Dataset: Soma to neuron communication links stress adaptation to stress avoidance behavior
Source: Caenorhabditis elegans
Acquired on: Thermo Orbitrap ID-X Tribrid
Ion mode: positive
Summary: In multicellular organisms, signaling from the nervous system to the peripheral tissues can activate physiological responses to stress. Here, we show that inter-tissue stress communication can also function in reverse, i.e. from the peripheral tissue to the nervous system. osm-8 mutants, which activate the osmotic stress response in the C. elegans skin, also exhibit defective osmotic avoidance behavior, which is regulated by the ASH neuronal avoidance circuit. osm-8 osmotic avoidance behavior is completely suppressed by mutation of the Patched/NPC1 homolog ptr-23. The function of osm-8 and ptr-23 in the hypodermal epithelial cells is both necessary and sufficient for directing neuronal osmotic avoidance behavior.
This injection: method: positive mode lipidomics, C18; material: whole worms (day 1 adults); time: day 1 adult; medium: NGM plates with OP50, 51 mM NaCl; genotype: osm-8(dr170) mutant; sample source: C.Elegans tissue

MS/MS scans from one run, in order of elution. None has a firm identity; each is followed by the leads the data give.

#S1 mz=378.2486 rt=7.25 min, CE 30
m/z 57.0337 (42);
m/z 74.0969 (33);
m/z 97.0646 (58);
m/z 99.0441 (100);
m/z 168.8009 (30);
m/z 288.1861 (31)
Tentative composition C18H36NO7+. (p = 0.60) The spectrum may be mixed.
Fragment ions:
57.0337 C3H5O+
74.0969 C4H12N+
97.0646 C6H9O+
99.0441 C5H7O2+

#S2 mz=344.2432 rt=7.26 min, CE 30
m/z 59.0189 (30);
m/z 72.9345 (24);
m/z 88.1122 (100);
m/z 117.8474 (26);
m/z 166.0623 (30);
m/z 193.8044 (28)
Tentative composition C18H34NO5+. This scan alone may not settle the call. (p = 0.76) The spectrum may be mixed.
Fragment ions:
88.1122 C5H14N+
166.0623 C9H10O3+•

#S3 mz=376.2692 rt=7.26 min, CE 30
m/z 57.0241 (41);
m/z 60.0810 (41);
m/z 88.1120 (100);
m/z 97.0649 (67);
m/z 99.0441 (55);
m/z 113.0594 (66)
Tentative composition C19H38NO6+. (p = 0.68) The spectrum may be mixed.
Fragment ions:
60.0810 C3H10N+
88.1120 C5H14N+
97.0649 C6H9O+
99.0441 C5H7O2+
113.0594 C6H9O2+
